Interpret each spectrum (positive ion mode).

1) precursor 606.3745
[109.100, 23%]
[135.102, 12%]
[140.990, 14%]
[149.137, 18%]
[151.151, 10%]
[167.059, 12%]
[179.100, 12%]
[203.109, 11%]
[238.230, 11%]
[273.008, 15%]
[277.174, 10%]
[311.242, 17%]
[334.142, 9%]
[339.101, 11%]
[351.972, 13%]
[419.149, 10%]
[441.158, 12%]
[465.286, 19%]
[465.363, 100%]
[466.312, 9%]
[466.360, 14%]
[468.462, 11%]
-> Ion formula probably C30H57NO9P+. This scan alone may not settle the call. Retention 384 s.

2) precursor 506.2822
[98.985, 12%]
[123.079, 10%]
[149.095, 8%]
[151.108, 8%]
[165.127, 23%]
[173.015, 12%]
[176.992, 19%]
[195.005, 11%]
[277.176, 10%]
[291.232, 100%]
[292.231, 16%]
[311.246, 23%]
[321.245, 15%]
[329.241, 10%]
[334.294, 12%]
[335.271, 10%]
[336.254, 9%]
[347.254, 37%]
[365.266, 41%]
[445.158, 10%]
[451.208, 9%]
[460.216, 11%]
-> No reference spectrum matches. Formula: undetermined. Losses from the precursor: C2H8NO4P to 365.266. Retention 344 s.

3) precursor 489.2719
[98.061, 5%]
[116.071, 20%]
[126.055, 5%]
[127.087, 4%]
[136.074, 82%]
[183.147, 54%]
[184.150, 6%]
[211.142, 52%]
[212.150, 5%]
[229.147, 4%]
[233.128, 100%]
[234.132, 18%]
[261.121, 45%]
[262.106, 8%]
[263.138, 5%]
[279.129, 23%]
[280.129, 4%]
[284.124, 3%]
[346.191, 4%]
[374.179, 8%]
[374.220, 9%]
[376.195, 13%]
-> [M+H]+ of C25H36N4O6; a weak lead is CC(C)CC(N)C(=O)N1CCCC1C(=O)NC(Cc1ccc(O)cc1)C(=O)N1CCCC1C(=O)O or something close to it. Class: Polypeptides. Confidence 0.52. Retention 181 s.
Annotated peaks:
  98.061 = C5H8NO+
  116.071 = C5H10NO2+
  126.055 = C6H8NO2+
  211.142 = C6H19N4O4+
  233.128 = C13H17N2O2+
  263.138 = C14H19N2O3+
  279.129 = C9H19N4O6+
Possible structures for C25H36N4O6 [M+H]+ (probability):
  34% CC(C)CC(N)C(=O)N1CCCC1C(=O)NC(Cc1ccc(O)cc1)C(=O)N1CCCC1C(=O)O
  6% CCC(C)C(N)C(=O)N1CCCC1C(=O)NC(Cc1ccc(O)cc1)C(=O)N1CCCC1C(=O)O (in silico)
  60% other

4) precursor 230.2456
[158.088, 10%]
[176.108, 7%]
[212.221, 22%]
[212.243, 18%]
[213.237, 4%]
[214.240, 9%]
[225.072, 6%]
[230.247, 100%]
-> Ion formula probably C14H32NO+. This scan alone may not settle the call. Retention 296 s.

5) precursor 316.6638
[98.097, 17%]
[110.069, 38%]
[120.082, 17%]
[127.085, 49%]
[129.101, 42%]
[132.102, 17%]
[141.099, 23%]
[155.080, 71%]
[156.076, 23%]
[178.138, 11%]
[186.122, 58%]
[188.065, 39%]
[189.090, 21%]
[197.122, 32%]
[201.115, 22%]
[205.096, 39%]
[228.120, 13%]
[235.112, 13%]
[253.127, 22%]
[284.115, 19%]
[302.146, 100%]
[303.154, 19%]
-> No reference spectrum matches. Formula: undetermined. By mass alone: 98.097 C6H12N+. Retention 170 s.

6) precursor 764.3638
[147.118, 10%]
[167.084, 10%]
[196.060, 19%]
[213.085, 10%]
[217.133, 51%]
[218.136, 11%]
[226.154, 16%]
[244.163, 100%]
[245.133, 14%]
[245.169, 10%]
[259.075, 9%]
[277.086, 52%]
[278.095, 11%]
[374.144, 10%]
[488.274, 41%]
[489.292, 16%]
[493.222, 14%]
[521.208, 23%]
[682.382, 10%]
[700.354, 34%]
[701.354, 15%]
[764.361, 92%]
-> C35H54N7O10S+; most likely C35H53N7O10S as [M+H]+. No structure assigned. This scan alone may not settle the call. Confidence 0.86. Retention 144 s.
Annotated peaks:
  147.118 = C11H15+
  217.133 = C13H17N2O+
  521.208 = C24H33N4O7S+
  682.382 = C31H52N7O10+
  764.361 = C35H54N7O10S+ (precursor)

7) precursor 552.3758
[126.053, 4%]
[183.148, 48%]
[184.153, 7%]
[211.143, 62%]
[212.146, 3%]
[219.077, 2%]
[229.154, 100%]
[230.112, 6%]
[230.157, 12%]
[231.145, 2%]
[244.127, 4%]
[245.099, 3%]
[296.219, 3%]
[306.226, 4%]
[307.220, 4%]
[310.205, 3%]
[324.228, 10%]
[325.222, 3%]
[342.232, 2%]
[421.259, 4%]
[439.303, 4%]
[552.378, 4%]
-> C28H50N5O6+; most likely C28H49N5O6 as [M+H]+. No structure assigned. Confidence 0.86. Retention 227 s.
Annotated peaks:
  229.154 = C11H21N2O3+
  230.112 = C9H16N3O4+
  324.228 = C17H30N3O3+
  552.378 = C28H50N5O6+ (precursor)
Possible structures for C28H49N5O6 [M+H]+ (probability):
  11% CC(C)CC(N)C(=O)N1CCCC1C(=O)NC(CC(C)C)C(=O)N1CCCC1C(=O)NC(CC(C)C)C(=O)O
  4% CCC(C)C(N)C(=O)N1CCCC1C(=O)NC(C(=O)N1CCCC1C(=O)NC(C(=O)O)C(C)CC)C(C)CC (in silico)
  85% other

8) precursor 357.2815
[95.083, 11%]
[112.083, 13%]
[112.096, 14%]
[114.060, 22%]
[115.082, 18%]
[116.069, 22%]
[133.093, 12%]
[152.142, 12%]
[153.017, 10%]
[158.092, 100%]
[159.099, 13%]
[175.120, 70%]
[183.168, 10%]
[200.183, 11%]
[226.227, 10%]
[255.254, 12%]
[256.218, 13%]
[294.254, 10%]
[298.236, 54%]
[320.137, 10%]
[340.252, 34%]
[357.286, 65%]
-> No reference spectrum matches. Formula: undetermined. By mass alone: 116.069 C5H10NO2+. Retention 287 s.

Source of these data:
Organism: Vibrio mediterranei
MS platform: maXis
Study design: Oculina patagonica corals and the pathogens Vibrio mediterranei and Vibrio coralliilyticus were studied alone and together, in petri-dish cultures and in coral experiments at 20 and 28 °C. Corals were uninfected, infected, or exposed to vibrios enclosed in dialysis membranes. The aim was to see how Vibrio competition changes coral metabolomes.
Sample metadata: method: C18 reversed phase, ESI positive, maXis Q-TOF; material: bacterial culture; treatment: monoculture; setting: 20 °C
Study: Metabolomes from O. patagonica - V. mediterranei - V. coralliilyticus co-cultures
